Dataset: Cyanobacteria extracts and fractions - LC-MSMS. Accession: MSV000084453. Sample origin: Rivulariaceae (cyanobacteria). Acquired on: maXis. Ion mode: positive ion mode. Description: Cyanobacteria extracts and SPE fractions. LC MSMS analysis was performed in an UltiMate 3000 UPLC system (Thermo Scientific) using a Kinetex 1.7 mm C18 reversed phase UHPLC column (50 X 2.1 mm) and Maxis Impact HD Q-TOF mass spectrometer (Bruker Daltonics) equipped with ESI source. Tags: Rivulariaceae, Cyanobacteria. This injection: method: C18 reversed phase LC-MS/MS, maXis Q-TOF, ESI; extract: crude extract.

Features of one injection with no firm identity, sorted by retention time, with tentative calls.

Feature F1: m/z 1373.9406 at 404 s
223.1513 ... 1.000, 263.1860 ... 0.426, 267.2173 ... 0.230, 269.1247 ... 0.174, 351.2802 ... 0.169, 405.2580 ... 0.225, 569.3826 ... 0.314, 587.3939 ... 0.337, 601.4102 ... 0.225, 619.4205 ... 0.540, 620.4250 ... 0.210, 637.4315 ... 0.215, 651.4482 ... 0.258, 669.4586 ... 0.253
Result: Likely Symplocolide A, COC1CC(O)CC(=O)OC(C(C)C(O)C(C)CCC2CC(OC)CC(C)O2)C(C)C(O)CC(O)C(C)C(OC)CC2CC=CC(CC(OC)CC(O)CC(=O)OC(C(C)C(O)C(C)CCC3CC(OC)CC(C)O3)C(C)C(O)CC(O)C(C)C(OC)CC3CC=CC(C1)O3)O2 (C74H132O22, [M+H]+). Much of the strong signal is not assigned to this ion.

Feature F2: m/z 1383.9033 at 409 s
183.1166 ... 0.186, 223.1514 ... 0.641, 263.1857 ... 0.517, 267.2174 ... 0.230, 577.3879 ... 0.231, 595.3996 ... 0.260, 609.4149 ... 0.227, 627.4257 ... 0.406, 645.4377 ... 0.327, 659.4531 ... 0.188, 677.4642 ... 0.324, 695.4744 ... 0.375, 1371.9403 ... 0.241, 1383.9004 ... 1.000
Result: Composition C76H128NaO20+; not identified further. Another ion of the same compound would help confirm this. Much of the strong signal is not assigned to this ion.

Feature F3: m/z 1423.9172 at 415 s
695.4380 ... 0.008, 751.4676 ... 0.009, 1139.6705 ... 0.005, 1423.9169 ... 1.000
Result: Best ion formula, uncertain: C75H132NaO23+. Another ion of the same compound would help confirm this.

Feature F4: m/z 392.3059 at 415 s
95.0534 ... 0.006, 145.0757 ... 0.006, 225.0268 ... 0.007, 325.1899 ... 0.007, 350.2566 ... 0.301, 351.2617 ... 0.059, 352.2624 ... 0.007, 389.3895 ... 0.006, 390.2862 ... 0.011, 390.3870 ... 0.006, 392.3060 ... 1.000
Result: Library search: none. No confident formula. Precursor loses C3H6 to 350.2566.

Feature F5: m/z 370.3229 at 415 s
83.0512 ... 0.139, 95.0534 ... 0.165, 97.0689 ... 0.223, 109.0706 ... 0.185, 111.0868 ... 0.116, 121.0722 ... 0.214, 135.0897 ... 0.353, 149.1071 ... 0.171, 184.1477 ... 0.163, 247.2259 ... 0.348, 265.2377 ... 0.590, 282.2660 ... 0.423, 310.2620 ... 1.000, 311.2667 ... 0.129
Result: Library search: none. No confident formula.

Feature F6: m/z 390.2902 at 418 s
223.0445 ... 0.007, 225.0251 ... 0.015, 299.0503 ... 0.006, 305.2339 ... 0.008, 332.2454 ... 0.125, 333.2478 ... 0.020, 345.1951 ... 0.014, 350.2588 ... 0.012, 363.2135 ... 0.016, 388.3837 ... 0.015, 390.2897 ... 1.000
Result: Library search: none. Ranked ion formulas (unconfirmed): C20H40NO6+, score 0.14.

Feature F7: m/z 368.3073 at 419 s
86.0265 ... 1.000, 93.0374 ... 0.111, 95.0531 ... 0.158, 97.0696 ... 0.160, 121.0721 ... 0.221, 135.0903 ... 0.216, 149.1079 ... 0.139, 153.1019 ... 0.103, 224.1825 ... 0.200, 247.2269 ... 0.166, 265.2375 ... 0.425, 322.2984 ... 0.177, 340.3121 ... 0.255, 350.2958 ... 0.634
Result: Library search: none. No confident formula. Precursor loses CH2O2 to 322.2984.

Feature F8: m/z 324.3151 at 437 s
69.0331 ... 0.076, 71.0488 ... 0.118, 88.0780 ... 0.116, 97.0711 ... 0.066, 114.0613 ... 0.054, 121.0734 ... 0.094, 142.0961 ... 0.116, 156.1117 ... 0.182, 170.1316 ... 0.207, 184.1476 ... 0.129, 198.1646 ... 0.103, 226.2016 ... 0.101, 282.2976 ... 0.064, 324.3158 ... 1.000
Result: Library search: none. No confident formula.

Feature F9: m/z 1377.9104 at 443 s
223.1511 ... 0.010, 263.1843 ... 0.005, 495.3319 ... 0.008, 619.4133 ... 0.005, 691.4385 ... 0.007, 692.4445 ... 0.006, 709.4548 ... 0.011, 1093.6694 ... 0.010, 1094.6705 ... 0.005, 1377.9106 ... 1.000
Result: Best ion formula, uncertain: C74H130NaO21+. Another ion of the same compound would help confirm this.

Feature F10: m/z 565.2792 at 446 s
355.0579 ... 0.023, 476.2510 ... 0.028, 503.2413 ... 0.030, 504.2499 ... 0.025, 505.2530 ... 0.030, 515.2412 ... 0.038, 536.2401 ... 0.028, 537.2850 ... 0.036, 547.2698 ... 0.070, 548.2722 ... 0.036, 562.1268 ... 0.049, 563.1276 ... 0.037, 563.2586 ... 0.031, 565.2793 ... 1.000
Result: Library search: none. No confident formula. Precursor loses C2H4O2 to 505.2530.

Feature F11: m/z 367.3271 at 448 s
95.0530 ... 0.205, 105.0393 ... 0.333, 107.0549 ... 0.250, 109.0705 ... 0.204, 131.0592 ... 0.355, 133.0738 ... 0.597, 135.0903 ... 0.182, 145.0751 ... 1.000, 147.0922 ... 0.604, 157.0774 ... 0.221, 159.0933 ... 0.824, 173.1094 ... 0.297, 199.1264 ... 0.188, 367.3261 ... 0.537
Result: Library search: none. No confident formula.

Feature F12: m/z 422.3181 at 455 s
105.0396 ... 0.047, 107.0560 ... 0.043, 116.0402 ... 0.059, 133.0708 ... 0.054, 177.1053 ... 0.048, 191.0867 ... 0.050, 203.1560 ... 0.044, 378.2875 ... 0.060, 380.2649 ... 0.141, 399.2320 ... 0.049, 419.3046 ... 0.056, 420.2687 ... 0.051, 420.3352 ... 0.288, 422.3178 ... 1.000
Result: Best ion formula, uncertain: C27H40N3O+. A better scan would help confirm this.

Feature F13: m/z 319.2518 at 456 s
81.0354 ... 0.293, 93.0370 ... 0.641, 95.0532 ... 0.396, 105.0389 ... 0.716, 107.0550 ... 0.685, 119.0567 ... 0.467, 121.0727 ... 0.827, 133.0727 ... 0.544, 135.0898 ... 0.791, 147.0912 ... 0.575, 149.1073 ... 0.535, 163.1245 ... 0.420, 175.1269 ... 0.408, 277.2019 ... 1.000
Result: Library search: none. No confident formula. Precursor loses C3H6 to 277.2019.

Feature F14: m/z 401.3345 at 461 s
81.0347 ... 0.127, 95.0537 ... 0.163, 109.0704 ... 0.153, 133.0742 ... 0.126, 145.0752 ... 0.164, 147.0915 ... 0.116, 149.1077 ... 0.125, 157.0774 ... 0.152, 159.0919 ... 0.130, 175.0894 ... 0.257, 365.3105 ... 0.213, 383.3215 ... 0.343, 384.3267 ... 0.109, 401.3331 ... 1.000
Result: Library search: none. No confident formula. Precursor loses H2O to 383.3215, 2 H2O to 365.3105. Fragments with one fitting formula: 81.0347 C5H5O+.

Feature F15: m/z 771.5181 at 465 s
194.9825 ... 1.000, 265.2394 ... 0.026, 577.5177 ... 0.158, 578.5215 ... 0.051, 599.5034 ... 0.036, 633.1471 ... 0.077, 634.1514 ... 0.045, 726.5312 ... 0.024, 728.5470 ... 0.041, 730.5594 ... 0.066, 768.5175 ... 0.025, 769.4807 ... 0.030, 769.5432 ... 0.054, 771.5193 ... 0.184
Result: Best ion formula, uncertain: C40H77NaO10P+.

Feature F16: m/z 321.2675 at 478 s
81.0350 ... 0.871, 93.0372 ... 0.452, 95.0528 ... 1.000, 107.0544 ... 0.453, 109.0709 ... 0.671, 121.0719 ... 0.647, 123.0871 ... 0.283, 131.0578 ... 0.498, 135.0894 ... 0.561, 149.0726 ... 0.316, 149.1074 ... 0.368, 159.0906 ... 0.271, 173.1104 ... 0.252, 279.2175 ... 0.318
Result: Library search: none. No confident formula. Precursor loses C3H6 to 279.2175.

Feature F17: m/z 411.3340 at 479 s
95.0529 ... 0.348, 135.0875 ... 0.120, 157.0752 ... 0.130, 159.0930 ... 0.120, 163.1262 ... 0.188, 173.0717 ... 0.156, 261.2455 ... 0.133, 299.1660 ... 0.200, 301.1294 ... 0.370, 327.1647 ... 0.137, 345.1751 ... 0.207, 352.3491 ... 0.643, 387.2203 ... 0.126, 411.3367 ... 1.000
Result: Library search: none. No confident formula.

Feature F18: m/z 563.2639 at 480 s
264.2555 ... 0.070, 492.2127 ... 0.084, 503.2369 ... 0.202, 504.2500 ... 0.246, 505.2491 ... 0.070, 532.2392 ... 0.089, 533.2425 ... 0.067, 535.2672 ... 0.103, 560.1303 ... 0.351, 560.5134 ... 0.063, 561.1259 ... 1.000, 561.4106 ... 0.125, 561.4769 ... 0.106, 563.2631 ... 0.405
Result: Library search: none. No confident formula. Precursor loses CO to 535.2672, C2H4O2 to 503.2369.

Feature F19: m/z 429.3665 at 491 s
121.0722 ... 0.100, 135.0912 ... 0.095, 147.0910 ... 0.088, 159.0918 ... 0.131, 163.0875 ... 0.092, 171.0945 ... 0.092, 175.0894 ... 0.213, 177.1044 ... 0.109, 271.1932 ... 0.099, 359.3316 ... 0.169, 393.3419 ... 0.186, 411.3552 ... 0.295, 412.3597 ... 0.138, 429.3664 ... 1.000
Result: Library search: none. No confident formula. Precursor loses 2 H2O to 393.3419. Fragments with one fitting formula: 135.0912 C8H11N2+.

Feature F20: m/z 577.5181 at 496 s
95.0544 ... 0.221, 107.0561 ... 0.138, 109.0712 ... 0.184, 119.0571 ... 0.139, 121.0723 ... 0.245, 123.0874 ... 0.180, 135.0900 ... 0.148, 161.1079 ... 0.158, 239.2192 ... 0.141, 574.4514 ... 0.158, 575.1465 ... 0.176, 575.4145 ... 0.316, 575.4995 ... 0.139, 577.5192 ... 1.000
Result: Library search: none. No confident formula.

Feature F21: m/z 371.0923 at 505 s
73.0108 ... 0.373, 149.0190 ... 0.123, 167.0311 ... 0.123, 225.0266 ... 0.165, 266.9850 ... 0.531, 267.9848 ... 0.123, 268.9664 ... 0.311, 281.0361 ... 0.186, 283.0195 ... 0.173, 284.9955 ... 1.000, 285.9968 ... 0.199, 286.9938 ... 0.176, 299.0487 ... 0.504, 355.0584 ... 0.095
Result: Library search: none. Ranked ion formulas (unconfirmed): C15H19N2O7S+, score 0.08.

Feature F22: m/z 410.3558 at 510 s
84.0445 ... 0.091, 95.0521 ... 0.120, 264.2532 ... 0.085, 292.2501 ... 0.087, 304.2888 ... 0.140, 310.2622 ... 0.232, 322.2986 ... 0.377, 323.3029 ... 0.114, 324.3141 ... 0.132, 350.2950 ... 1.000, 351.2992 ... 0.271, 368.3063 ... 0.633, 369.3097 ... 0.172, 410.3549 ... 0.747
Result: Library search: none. No confident formula. Precursor loses C3H6 to 368.3063. Fragments with one fitting formula: 84.0445 C4H6NO+.

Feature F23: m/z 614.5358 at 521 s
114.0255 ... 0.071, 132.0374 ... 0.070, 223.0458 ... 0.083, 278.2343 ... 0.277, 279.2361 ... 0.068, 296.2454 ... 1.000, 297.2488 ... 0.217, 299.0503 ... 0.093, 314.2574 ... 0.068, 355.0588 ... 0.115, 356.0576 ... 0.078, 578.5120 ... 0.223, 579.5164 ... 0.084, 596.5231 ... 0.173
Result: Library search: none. No confident formula. Precursor loses H2O to 596.5231, 2 H2O to 578.5120.

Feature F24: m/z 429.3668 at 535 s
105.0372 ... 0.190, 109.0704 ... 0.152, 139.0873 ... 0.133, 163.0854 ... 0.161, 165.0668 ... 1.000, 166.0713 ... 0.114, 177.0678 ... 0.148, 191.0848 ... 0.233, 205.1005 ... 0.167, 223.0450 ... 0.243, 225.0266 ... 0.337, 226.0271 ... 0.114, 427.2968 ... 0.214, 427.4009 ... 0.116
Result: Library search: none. No confident formula. Fragments with one fitting formula: 139.0873 C7H11N2O+.

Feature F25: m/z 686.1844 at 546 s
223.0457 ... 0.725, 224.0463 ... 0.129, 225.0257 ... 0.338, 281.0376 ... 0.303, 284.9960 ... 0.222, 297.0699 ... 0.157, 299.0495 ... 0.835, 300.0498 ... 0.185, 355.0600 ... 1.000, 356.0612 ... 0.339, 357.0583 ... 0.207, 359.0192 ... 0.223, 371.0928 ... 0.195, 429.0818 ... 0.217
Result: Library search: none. Ranked ion formulas (unconfirmed): C29H37NO16P+, score 0.11.

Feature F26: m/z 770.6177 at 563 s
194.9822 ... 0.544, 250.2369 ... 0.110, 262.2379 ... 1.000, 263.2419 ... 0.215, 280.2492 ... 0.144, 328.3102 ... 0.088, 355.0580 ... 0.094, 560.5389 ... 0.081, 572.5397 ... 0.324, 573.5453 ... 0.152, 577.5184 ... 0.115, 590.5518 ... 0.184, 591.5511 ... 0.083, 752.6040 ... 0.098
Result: Tentatively the lipid HexCer 38:2;O3 (C44H83NO9, [M+H]+).
Peak formulas, by exact mass: 262.2379 C14H32NO3+; 560.5389 C37H70NO2+; 572.5397 C38H70NO2+; 577.5184 C37H69O4+; 590.5518 C38H72NO3+; 591.5511 C42H71O+; 752.6040 C44H82NO8+ (loss of H2O)

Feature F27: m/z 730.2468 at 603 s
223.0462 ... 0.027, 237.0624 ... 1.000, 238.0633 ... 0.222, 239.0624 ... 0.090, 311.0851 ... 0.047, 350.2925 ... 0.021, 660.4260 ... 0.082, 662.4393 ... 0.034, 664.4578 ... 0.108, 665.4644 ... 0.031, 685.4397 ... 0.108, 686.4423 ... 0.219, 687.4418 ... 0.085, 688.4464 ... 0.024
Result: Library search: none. Ranked ion formulas (unconfirmed): C28H44NO21+, score 0.16.

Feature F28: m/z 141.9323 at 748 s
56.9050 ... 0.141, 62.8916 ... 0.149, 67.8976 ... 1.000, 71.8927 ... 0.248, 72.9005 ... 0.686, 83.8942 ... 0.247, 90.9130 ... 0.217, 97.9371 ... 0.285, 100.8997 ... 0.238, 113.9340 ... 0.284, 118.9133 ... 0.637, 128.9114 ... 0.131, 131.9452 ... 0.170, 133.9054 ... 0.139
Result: Likely inorganic or metal-containing ion.
